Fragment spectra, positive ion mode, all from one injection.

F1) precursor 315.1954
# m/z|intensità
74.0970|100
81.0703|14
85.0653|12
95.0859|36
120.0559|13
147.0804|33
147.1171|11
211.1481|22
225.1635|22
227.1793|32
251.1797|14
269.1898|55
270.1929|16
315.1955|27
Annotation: Composition C20H27O3+; not identified further. It comes off at 4.8 min.

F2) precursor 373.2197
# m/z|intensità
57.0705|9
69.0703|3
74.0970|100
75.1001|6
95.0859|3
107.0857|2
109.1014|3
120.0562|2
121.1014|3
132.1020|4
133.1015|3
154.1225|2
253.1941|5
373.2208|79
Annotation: Fragments with one fitting formula: 74.0970 C4H12N+, 57.0705 C4H9+. It comes off at 4.8 min.

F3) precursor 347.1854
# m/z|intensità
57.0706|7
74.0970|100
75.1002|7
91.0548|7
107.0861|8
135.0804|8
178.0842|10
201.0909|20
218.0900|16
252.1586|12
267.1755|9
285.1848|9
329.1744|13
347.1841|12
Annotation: Best ion formula, uncertain: C20H27O5+. Much of the strong signal is not assigned to this ion. It comes off at 4.8 min.

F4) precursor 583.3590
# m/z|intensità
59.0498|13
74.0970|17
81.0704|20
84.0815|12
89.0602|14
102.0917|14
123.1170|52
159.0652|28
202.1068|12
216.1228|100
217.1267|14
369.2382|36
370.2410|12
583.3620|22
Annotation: Fragments with one fitting formula: 123.1170 C9H15+, 102.0917 C5H12NO+, 89.0602 C4H9O2+, 84.0815 C5H10N+, 81.0704 C6H9+, 74.0970 C4H12N+, 59.0498 C3H7O+. It comes off at 4.9 min.

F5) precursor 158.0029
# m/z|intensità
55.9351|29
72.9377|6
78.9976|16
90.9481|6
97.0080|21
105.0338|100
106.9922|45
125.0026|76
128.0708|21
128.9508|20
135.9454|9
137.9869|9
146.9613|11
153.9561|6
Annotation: Not annotated. It comes off at 4.9 min.

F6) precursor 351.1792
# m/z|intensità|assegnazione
57.0705|4|
59.0496|4|C3H7O+
69.0704|3|
74.0970|44|
81.0704|4|
97.0648|3|
99.0805|4|
101.0599|8|C5H9O2+
132.1016|6|
142.0373|4|
153.0907|7|C9H13O2+ (loss of C10H14O4)
232.1306|100|
233.1345|16|
351.1755|7|
Annotation: Ion C19H27O6+, likely [M+H]+ of C19H26O6; structure open. A better scan would help confirm this. It comes off at 4.9 min.

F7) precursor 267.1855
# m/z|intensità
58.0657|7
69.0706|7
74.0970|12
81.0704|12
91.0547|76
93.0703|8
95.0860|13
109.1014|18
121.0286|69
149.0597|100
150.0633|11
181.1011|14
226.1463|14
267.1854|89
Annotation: Composition C18H23N2+; not identified further. A better scan would help confirm this. It comes off at 4.9 min.

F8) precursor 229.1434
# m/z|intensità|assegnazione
57.0342|28|C3H5O+ (loss of C9H16O3)
67.0548|31|C5H7+ (loss of C7H14O4)
69.0707|29|C5H9+ (loss of C7H12O4)
81.0705|58|C6H9+ (loss of C6H12O4)
95.0859|37|C7H11+ (loss of C5H10O4)
105.0703|29|C8H9+ (loss of C4H12O4)
119.0855|42|C9H11+ (loss of C3H10O4)
121.1014|32|C9H13+ (loss of C3H8O4)
123.1168|28|C9H15+ (loss of C3H6O4)
147.1168|100|C11H15+ (loss of CH6O4)
165.1279|42|C11H17O+ (loss of CH2O2 + H2O)
171.1169|29|
189.1275|34|
229.1398|37|
Annotation: Likely the lipid FA 12:2;O2 (C12H20O4, [M+H]+). It comes off at 4.9 min.

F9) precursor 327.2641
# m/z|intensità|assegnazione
57.0706|8|C4H9+
71.0495|5|C4H7O+
74.0970|100|C4H12N+
75.1003|4|
81.0703|5|C6H9+
98.0969|14|C6H12N+
98.9847|5|
107.0860|9|C8H11+
109.1013|3|
120.0560|5|
132.1021|7|C6H14NO2+ (loss of C12H21NO)
140.1067|12|C8H14NO+ (loss of C10H21NO2)
151.1116|12|C10H15O+ (loss of C8H20N2O2)
170.1176|7|C9H16NO2+ (loss of C9H19NO)
Annotation: Ion C18H35N2O3+, likely [M+H]+ of C18H34N2O3; structure open. It comes off at 4.9 min.

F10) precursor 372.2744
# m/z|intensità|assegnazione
57.0706|9|C4H9+
73.0473|2|
74.0970|100|C4H12N+
75.1003|4|
81.0704|2|
91.0574|2|
107.0858|3|
131.0856|2|
147.0804|13|C10H11O+
148.0838|2|
187.1121|3|
269.1897|4|
315.1957|2|
332.2196|1|
Annotation: Best ion formula, uncertain: C20H38NO5+. It comes off at 4.9 min.

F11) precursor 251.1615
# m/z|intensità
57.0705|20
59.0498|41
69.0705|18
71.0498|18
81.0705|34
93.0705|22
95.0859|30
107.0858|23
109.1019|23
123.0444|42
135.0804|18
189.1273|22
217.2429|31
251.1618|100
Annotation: Fragments with one fitting formula: 109.1019 C8H13+, 95.0859 C7H11+, 81.0705 C6H9+, 71.0498 C4H7O+, 69.0705 C5H9+, 57.0705 C4H9+. It comes off at 4.9 min.

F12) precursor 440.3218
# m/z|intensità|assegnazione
57.0342|9|C3H5O+
57.0705|10|C4H9+
58.0659|4|
59.0498|80|C3H7O+
74.0971|100|
75.1005|4|
81.0705|4|
83.0498|6|C5H7O+
97.0651|6|C6H9O+
115.0755|21|C6H11O2+
117.0912|16|C6H13O2+
132.1019|9|
222.7436|5|
296.0923|4|
Annotation: Best ion formula, uncertain: C21H46NO8+. It comes off at 5.0 min.

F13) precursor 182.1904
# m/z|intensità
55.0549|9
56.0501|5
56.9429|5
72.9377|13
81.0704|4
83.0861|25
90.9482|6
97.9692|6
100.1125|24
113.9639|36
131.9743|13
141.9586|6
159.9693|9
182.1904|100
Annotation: Composition C12H24N+; not identified further. It comes off at 5.0 min.

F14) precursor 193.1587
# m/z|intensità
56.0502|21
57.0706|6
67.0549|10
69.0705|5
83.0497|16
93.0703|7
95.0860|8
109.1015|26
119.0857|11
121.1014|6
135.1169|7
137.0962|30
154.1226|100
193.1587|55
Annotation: Composition C13H21O+; not identified further. It comes off at 5.0 min.

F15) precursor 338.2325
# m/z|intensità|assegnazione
57.0707|12|C4H9+
69.0705|3|
74.0971|100|C4H12N+
79.0549|4|
81.0702|6|C6H9+
93.0704|5|C7H9+
95.0857|5|C7H11+
142.0376|5|
154.1221|4|
170.1181|11|C9H16NO2+ (loss of C10H16O2)
220.1309|85|
221.1340|11|
222.1463|26|
338.2371|4|C19H32NO4+ precursor
Annotation: Best ion formula, uncertain: C19H32NO4+. It comes off at 5.0 min.

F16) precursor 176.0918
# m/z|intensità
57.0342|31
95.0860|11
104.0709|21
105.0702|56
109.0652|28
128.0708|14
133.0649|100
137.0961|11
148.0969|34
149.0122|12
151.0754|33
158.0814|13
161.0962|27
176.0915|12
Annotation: Best ion formula, uncertain: C7H14NO4+. Much of the strong signal is not assigned to this ion. It comes off at 5.0 min.

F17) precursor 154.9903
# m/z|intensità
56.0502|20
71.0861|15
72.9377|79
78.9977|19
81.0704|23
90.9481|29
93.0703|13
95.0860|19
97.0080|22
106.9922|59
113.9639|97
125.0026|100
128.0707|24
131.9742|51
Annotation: Likely iron adduct ion: FeC4H7N2O+. It comes off at 5.0 min.

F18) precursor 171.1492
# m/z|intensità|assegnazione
57.0342|100|C3H5O+ (loss of C6H14N2)
67.0549|73|C5H7+ (loss of C4H12N2O)
72.0450|75|C3H6NO+ (loss of C6H13N)
83.0860|30|C6H11+ (loss of C3H8N2O)
89.0714|79|C3H9N2O+ (loss of C6H10)
90.9038|21|
109.1014|100|C8H13+ (loss of CH6N2O)
130.9665|17|
131.9298|21|
132.0808|20|
146.0812|55|
148.9773|33|
149.9404|38|
171.1492|60|C9H19N2O+ precursor
Annotation: Ion C9H19N2O+, likely [M+H]+ of C9H18N2O; structure open. It comes off at 5.0 min.

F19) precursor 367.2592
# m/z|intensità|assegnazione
57.0706|9|C4H9+
59.0497|3|
74.0970|100|C4H12N+
75.1003|4|
95.0860|2|
101.0599|2|
132.1014|2|
218.0535|4|
218.0793|2|
235.1419|14|
236.1467|2|
249.1573|27|
250.1604|4|
269.0142|2|
Annotation: Best ion formula, uncertain: C20H35N2O4+. It comes off at 5.0 min.

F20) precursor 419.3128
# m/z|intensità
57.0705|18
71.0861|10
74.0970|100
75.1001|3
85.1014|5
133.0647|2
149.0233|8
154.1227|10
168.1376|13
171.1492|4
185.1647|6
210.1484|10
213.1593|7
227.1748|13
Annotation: Fragments with one fitting formula: 85.1014 C6H13+, 74.0970 C4H12N+, 71.0861 C5H11+, 57.0705 C4H9+. It comes off at 5.0 min.

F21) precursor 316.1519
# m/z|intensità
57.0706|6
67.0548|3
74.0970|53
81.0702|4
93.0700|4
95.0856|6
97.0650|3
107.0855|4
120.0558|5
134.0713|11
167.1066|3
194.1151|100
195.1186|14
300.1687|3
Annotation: Fragments with one fitting formula: 134.0713 C7H8N3+, 95.0856 C7H11+, 74.0970 C4H12N+. It comes off at 5.1 min.

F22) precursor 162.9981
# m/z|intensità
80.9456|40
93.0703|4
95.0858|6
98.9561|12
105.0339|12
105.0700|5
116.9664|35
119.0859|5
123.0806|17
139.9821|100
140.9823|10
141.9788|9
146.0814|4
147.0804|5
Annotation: Likely inorganic or metal-containing ion. It comes off at 5.1 min.

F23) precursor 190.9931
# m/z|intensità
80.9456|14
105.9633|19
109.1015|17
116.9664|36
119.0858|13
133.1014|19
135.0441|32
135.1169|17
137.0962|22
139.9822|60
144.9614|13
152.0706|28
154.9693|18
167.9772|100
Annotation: Likely inorganic or metal-containing ion. It comes off at 5.1 min.

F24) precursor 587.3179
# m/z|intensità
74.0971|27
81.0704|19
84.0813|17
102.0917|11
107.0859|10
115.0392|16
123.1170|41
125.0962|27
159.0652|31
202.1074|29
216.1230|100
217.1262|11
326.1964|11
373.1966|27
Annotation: Fragments with one fitting formula: 125.0962 C8H13O+, 123.1170 C9H15+, 115.0392 C5H7O3+, 107.0859 C8H11+, 102.0917 C5H12NO+, 84.0813 C5H10N+, 81.0704 C6H9+, 74.0971 C4H12N+. Possible markers: 84.0813 (lysine or pipecolate immonium). It comes off at 5.1 min.

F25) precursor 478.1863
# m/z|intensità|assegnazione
70.0657|16|C4H8N+
74.0970|11|C4H12N+
88.0761|12|C4H10NO+
114.0916|14|C6H12NO+
126.0221|11|
132.1020|100|C6H14NO2+
133.1060|6|
150.1124|28|C6H16NO3+
251.0343|21|
251.0702|12|C16H11O3+
295.0598|5|
337.2524|6|
373.1063|4|
462.2680|6|
Annotation: Ion C27H28NO7+, likely [M+H]+ of C27H27NO7; structure open. It comes off at 5.1 min.

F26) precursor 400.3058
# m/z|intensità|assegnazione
57.0706|8|C4H9+
60.0450|2|
74.0970|100|C4H12N+
75.1004|5|
81.0703|2|
93.0703|37|C7H9+
94.0732|2|
109.0649|2|
133.1013|31|C10H13+
134.1047|2|
151.1118|42|C10H15O+
152.1155|4|
168.1378|3|
303.3228|1|
Annotation: Best ion formula, uncertain: C22H42NO5+. It comes off at 5.2 min.

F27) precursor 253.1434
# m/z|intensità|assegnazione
57.0706|36|C4H9+ (loss of C10H12O4)
69.0705|45|C5H9+ (loss of C9H12O4)
81.0705|29|C6H9+ (loss of C8H12O4)
93.0702|20|C7H9+ (loss of C7H12O4)
95.0858|38|C7H11+ (loss of C7H10O4)
109.1014|19|C8H13+ (loss of C6H8O4)
111.0808|34|C7H11O+ (loss of C7H10O3)
121.1012|25|C9H13+ (loss of C5H8O4)
139.0755|25|C8H11O2+ (loss of C6H10O2)
141.0911|21|C8H13O2+ (loss of C6H8O2)
189.1272|32|C13H17O+ (loss of CH2O2 + H2O)
196.1695|100|
207.1378|30|C13H19O2+ (loss of CH2O2)
236.1620|42|
Annotation: Ion C14H21O4+, likely [M+H]+ of C14H20O4; structure open. It comes off at 5.2 min.
Chance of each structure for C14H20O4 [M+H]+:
bis(3-methylbut-2-enyl) (E)-but-2-enedioate, CC(C)=CCOC(=O)C=CC(=O)OCC=C(C)C (42%)
bis[(E)-pent-2-enyl] (Z)-but-2-enedioate, CCC=CCOC(=O)C=CC(=O)OCC=CCC (7%)
not listed (51%)

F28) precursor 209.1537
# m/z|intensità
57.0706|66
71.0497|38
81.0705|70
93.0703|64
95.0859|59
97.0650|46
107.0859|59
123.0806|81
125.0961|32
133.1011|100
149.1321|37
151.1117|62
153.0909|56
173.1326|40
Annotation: Losses from the precursor: 2 H2O to 173.1326, C4H8 to 153.0909, C2H4O2 to 149.1321. Fragments with one fitting formula: 125.0961 C8H13O+, 123.0806 C8H11O+, 107.0859 C8H11+, 97.0650 C6H9O+, 95.0859 C7H11+, 93.0703 C7H9+, 81.0705 C6H9+, 71.0497 C4H7O+. It comes off at 5.2 min.

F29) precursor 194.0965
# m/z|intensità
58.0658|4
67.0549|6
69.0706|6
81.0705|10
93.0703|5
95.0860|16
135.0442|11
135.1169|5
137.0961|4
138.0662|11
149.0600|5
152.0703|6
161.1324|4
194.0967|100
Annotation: Best ion formula, uncertain: C14H12N+. It comes off at 5.3 min.

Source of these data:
Source given for the study: environmental samples
Acquired on: Q Exactive HF
Preparation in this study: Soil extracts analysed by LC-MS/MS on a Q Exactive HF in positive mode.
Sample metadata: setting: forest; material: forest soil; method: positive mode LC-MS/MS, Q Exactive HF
Study: Tuebingen Forest Soil Meta-Metabolome
